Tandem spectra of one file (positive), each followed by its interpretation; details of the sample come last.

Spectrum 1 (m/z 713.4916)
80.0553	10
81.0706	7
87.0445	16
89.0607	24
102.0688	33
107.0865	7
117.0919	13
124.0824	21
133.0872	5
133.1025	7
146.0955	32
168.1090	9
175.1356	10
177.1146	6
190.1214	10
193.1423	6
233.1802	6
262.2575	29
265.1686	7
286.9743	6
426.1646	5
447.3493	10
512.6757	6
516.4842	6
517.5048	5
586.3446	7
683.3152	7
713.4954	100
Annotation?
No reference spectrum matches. No formula scored well. Low-mass fragments fit 87.0445 C4H7O2+, 81.0706 C6H9+. Retention 6.8 min.

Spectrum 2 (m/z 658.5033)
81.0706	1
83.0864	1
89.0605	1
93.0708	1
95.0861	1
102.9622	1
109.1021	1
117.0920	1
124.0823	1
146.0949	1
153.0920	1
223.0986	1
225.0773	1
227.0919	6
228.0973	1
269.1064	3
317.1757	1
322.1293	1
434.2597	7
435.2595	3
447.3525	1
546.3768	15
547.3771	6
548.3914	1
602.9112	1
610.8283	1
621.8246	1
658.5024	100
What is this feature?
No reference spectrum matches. No formula scored well. Low-mass fragments fit 95.0861 C7H11+, 89.0605 C4H9O2+, 83.0864 C6H11+, 81.0706 C6H9+. Retention 6.8 min.

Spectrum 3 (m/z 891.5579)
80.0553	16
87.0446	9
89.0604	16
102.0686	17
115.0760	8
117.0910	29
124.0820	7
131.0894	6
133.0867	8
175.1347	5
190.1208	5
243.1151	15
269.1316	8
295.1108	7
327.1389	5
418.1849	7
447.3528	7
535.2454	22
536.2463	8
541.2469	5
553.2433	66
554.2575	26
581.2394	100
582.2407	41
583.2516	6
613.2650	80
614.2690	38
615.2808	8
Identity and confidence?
Ion formula probably C54H73N4O7+. What was isolated is the M+2 isotope of that ion. Confidence 0.55. Retention 6.8 min.

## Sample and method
Organism: Zea mays with Bacillus subtilis
Mass spectrometer: Q-Exactive
Preparation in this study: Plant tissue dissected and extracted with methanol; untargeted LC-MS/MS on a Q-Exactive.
This injection: material: corn plant tissue; extract: methanol; treatment: Bacillus subtilis inoculation
Project: Corn-Bacillus Interaction V
Repository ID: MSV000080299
